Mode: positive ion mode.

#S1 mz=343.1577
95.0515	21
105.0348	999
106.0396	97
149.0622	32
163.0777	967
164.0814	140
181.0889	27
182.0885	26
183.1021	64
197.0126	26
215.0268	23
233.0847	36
The ion is C20H23O5+. This scan alone may not settle the call. Much of the strong signal is not assigned to this ion. Elutes at 70 s.

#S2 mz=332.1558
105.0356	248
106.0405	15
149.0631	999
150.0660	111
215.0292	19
Formula: undetermined. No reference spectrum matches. Elutes at 110 s.

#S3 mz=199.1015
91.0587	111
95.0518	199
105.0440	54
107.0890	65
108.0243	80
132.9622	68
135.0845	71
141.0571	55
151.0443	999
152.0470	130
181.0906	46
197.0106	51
Reads as calcium adduct ion (CaC9H19O2+). Elutes at 135 s.

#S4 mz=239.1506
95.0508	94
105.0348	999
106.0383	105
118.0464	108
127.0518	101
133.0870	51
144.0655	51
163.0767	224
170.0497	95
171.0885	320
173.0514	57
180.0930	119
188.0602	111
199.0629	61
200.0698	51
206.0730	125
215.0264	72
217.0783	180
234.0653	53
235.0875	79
Best ion formula, uncertain: C10H23O6+. Another ion of the same compound would help confirm this. Much of the strong signal is not assigned to this ion. Elutes at 61 s.

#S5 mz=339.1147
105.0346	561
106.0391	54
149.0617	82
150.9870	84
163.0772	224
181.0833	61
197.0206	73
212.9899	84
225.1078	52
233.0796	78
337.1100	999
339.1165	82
Best ion formula, uncertain: C18H18NaO5+. The selected precursor is its M+2 isotope peak. Elutes at 85 s.

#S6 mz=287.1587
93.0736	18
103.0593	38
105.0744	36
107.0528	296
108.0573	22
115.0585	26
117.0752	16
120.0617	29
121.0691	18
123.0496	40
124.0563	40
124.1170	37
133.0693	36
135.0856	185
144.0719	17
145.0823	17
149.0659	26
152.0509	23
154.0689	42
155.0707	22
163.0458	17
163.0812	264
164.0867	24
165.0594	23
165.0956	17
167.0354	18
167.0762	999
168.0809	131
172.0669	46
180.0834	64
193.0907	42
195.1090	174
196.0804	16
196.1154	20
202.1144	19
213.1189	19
Ranked ion formulas (unconfirmed): C17H23N2S+, score 0.17. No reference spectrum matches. Elutes at 169 s.

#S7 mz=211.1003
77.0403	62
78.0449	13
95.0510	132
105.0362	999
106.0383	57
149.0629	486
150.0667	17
By mass alone: 95.0510 C6H7O+. Ranked ion formulas (unconfirmed): C8H19O4S+, score 0.30. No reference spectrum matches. Elutes at 99 s.

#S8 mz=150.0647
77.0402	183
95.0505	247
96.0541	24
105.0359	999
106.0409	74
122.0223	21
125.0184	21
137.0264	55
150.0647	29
The ion is C9H9O2+. The selected precursor is its M+1 isotope peak. Elutes at 65 s.

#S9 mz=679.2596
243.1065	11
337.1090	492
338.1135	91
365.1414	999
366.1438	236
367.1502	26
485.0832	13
Ranked ion formulas (unconfirmed): C33H43O15+, score 0.47. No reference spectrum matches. Elutes at 83 s.

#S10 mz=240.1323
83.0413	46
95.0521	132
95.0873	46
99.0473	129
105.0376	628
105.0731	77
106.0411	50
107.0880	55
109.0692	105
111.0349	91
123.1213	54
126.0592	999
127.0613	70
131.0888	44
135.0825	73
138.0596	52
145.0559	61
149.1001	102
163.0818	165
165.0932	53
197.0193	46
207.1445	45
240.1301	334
Best ion formula, uncertain: C13H19O4+. The selected precursor is its M+1 isotope peak. Elutes at 169 s.

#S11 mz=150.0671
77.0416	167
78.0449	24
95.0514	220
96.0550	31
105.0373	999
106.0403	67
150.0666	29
Ion C7H8N3O+, likely [M+H]+ of C7H7N3O; structure open. Much of the strong signal is not assigned to this ion. Elutes at 130 s.

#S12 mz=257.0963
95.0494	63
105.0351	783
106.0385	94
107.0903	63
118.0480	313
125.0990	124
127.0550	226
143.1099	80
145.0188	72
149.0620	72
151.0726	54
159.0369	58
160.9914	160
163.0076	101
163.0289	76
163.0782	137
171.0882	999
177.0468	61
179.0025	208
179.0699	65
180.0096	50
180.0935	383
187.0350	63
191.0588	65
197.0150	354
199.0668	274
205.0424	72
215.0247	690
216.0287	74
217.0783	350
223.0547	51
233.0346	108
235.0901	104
Likely metal adduct ion. Elutes at 60 s.

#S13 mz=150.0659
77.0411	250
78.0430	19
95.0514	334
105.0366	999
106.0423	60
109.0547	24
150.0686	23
Ion C7H8N3O+, likely [M+H]+ of C7H7N3O; structure open. Much of the strong signal is not assigned to this ion. Elutes at 101 s.

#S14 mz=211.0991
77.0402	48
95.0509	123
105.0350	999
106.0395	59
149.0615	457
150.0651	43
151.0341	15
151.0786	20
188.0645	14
Likely 2-(2-Hydroxyethoxy)ethyl benzoate, O=C(OCCOCCO)c1ccccc1 (C11H14O4, [M+H]+). Likely class: Benzene and substituted derivatives. Elutes at 67 s.
Structure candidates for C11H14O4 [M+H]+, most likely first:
0.75 2-(2-Hydroxyethoxy)ethyl benzoate, O=C(OCCOCCO)c1ccccc1
0.25 none of these
Peak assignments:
149.0615 C9H9O2+ (*CCOC(=O)c1ccccc1)
105.0350 C7H5O+ benzoyl
95.0509 C6H7O+
77.0402 C6H5+ phenyl

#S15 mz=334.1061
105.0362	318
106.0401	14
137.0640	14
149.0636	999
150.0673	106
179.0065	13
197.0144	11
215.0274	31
Ranked ion formulas (unconfirmed): C12H20N3O6S+, score 0.11. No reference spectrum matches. Elutes at 132 s.

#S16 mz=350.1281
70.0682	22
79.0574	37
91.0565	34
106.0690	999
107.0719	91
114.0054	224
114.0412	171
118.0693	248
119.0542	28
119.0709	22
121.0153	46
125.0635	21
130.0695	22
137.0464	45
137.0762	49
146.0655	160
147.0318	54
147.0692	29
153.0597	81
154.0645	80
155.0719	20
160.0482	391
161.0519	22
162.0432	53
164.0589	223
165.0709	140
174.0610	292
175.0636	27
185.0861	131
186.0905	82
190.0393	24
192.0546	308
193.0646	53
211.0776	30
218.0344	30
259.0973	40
Formula: undetermined. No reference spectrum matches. Elutes at 152 s.

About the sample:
Organism: Homo sapiens
Mass spectrometer: maXis
Preparation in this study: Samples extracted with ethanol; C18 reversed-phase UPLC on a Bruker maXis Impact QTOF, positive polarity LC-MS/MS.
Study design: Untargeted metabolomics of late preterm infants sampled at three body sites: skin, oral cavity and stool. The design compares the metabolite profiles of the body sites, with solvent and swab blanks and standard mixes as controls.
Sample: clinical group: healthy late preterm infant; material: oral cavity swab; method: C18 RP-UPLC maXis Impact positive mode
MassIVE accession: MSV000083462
